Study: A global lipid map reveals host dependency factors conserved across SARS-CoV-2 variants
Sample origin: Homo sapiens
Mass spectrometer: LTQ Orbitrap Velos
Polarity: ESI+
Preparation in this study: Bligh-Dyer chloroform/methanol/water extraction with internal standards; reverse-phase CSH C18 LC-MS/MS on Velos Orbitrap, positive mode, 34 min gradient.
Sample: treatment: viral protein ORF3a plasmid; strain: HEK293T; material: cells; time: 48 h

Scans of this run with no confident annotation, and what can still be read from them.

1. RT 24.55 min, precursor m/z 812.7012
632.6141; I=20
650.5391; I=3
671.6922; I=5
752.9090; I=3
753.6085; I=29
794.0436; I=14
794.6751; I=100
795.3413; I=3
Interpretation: Ion formula probably C48H94NO8+. This scan alone may not settle the call. Some main peaks are unassigned, so the spectrum may be mixed.

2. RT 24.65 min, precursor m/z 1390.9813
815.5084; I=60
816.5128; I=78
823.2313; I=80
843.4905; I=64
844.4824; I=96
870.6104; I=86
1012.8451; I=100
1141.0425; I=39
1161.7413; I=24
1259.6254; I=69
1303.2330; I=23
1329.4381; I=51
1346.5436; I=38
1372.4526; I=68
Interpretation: Ion formula probably C75H142NO17P2+.

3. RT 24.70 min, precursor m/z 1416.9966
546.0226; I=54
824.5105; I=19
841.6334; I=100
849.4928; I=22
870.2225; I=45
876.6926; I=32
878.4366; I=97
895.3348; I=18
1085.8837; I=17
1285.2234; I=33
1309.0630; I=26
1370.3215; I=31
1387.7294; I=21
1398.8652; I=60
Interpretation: Ion formula probably C77H144NO17P2+. This scan alone may not settle the call. Some main peaks are unassigned, so the spectrum may be mixed.

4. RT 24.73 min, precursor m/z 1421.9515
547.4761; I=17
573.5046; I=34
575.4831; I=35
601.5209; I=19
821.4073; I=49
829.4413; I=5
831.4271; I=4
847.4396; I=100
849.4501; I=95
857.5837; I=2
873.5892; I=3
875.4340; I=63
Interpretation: Ion formula probably C77H140NaO17P2+. This ion alone may not settle the call. Some main peaks are unassigned, so the spectrum may be mixed.

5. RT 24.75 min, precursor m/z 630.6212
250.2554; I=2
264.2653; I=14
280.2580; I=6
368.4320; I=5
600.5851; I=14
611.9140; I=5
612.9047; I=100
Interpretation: The ion is C42H80NO2+. This scan alone may not settle the call. Some main peaks are unassigned, so the spectrum may be mixed.

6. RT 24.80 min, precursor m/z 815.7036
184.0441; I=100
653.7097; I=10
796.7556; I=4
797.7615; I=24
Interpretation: Likely the lipid SM 42:1;O2 (C47H95N2O6P, [M+H]+).

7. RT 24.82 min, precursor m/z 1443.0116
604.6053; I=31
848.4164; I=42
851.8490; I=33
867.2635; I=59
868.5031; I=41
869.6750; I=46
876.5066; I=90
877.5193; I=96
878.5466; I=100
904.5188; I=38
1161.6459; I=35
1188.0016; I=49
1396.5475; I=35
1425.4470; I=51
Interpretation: Ion formula probably C79H146NO17P2+. Some main peaks are unassigned, so the spectrum may be mixed.

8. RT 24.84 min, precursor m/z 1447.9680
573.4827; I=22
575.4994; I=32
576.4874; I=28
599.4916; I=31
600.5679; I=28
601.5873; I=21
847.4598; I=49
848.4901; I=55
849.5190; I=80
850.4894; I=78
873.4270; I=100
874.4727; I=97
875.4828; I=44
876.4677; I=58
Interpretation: Ion formula probably C79H142NaO17P2+. This ion alone may not settle the call. Some main peaks are unassigned, so the spectrum may be mixed.

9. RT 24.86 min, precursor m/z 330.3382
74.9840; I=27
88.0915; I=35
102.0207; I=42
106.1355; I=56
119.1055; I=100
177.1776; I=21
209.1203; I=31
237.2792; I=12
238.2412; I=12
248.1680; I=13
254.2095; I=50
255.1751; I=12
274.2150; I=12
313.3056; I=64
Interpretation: Ion formula probably C20H44NO2+. Some main peaks are unassigned, so the spectrum may be mixed.

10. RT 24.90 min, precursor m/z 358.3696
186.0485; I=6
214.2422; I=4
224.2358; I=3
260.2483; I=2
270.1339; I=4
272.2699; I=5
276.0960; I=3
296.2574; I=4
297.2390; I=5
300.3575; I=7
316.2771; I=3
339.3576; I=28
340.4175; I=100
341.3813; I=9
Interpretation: Ion formula probably C22H48NO2+.

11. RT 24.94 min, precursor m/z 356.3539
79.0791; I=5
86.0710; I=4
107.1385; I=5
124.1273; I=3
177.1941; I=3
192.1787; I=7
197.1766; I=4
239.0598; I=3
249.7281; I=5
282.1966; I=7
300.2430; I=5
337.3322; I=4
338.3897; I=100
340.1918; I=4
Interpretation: Ion formula probably C22H46NO2+. Some main peaks are unassigned, so the spectrum may be mixed.

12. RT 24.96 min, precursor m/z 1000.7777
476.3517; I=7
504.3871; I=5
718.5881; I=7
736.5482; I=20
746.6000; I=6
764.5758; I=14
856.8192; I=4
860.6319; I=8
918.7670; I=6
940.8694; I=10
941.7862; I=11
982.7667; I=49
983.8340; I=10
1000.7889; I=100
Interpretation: A weak lead: PC 52:7, C60H107NO8P, [M]+. This scan alone may not settle the call.
Peak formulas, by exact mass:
- 1000.7889 precursor
- 982.7667 C60H105NO7P+ (H2O lost)
- 860.6319 C51H89O8P+•
- 764.5758 C45H81O7P+•
- 746.6000 C46H83O5P+•
- 504.3871 C34H50NO2+
- 476.3517 C25H51NO5P+

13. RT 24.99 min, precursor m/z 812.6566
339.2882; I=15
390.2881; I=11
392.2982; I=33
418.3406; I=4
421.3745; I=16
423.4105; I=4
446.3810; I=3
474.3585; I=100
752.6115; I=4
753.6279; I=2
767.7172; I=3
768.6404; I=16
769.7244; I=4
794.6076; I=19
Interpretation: Ion formula probably C47H91NO7P+.

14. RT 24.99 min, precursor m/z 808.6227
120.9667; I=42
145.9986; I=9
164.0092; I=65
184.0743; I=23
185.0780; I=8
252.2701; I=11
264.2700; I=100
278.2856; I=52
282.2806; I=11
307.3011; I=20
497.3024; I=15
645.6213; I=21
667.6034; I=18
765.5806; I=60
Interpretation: Ion formula probably C47H87NO7P+. This scan alone may not settle the call.
Peak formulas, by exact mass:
- 765.5806 C45H82O7P+ (C2H5N lost)
- 667.6034 C45H79O3+
- 645.6213 C43H81O3+
- 307.3011 C21H39O+
- 282.2806 C18H36NO+
- 278.2856 C19H36N+
- 264.2700 C18H34N+
- 252.2701 C17H34N+
- 184.0743 C5H15NO4P+

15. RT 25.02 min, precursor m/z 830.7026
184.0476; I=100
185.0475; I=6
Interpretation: Ion formula probably C48H97NO7P+. This scan alone may not settle the call. Some main peaks are unassigned, so the spectrum may be mixed.

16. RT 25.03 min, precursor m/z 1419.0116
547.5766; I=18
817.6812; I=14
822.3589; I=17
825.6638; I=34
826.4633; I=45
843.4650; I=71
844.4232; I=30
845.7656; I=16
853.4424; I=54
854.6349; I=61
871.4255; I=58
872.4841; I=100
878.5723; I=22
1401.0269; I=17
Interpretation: Ion formula probably C77H146NO17P2+. Some main peaks are unassigned, so the spectrum may be mixed.

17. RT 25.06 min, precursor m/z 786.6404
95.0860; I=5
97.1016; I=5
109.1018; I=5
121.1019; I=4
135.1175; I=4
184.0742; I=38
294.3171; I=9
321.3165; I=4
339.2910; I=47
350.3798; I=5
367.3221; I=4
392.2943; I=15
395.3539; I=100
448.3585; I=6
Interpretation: A weak lead: PE O-40:2, C45H88NO7P, [M+H]+.
Peak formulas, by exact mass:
- 448.3585 C24H51NO4P+
- 395.3539 C25H47O3+
- 392.2943 C20H43NO4P+
- 350.3798 C24H48N+
- 339.2910 C21H39O3+
- 294.3171 C20H40N+
- 184.0742 C5H15NO4P+
- 135.1175 C10H15+
- 109.1018 C8H13+
- 97.1016 C7H13+
- 95.0860 C7H11+

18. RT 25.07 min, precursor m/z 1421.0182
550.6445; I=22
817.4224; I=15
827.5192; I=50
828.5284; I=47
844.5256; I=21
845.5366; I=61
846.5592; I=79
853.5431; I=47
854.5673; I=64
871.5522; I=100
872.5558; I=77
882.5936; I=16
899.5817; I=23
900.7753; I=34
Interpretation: Ion formula probably C77H146NO17P2+. The selected precursor is its M+2 isotope peak.

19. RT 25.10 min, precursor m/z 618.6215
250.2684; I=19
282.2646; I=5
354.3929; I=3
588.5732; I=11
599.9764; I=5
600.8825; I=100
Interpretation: Ion formula probably C41H80NO2+. This scan alone may not settle the call. Some main peaks are unassigned, so the spectrum may be mixed.

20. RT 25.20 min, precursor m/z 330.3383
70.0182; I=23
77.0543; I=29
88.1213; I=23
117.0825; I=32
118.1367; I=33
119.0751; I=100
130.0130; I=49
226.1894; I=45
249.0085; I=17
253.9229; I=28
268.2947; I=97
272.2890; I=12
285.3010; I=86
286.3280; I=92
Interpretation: Ion formula probably C20H44NO2+. Some main peaks are unassigned, so the spectrum may be mixed.

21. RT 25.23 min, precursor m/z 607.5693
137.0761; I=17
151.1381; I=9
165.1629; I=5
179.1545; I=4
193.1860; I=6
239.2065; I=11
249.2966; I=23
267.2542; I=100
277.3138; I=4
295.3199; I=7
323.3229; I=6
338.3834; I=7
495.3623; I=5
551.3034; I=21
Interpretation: The ion is C39H75O4+. This scan alone may not settle the call.

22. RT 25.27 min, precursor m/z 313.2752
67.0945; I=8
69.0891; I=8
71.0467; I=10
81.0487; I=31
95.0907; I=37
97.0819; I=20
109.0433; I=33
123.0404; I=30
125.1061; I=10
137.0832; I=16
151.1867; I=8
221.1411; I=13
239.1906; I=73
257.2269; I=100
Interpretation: Ion formula probably C19H37O3+. Some main peaks are unassigned, so the spectrum may be mixed.

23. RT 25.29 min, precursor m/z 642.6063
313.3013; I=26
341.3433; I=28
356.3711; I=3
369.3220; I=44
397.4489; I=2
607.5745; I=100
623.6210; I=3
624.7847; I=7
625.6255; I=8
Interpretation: The ion is C39H80NO5+.

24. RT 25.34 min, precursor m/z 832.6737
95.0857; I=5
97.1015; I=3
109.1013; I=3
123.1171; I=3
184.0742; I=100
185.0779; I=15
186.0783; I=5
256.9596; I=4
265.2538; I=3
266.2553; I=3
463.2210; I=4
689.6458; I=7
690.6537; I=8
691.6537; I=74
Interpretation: Ion formula probably C47H93NO8P+. The selected precursor is its M+2 isotope peak.

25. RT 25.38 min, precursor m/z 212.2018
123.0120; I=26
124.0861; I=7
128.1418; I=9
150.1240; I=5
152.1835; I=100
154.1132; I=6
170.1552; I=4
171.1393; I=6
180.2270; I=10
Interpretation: Ion formula probably C13H26NO+. Some main peaks are unassigned, so the spectrum may be mixed.

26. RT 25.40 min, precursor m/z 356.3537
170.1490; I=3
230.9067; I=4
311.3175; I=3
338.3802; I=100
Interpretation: The ion is C22H46NO2+. Some main peaks are unassigned, so the spectrum may be mixed.

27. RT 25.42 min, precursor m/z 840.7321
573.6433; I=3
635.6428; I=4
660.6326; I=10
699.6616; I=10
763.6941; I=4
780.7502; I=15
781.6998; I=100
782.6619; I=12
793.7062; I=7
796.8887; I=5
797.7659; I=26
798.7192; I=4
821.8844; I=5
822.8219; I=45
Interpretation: Ion formula probably C50H98NO8+. Some main peaks are unassigned, so the spectrum may be mixed.

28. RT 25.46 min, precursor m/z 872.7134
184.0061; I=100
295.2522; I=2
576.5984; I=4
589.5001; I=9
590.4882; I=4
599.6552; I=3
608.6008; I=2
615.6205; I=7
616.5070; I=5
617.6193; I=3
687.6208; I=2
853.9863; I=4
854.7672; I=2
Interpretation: The ion is C50H99NO8P+. This scan alone may not settle the call.

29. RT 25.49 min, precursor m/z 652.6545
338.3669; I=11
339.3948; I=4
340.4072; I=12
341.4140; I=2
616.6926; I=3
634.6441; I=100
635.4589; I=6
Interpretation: Ion formula probably C42H84NO3+. The selected precursor is its M+2 isotope peak.
